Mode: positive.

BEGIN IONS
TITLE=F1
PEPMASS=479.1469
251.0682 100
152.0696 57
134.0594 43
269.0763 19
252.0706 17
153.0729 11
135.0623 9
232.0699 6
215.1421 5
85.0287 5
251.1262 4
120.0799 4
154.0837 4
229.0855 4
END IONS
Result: Best ion formula, uncertain: C28H24NaO6+. A better scan would help confirm this. Eluted at 1.8 min.

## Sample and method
Source: Citrus sinensis
Mass spectrometer: maXis 4G
Preparation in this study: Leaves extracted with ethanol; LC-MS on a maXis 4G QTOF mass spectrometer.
Material: leaf
Extract: ethanol
Method: maXis 4G LC-MS
Study: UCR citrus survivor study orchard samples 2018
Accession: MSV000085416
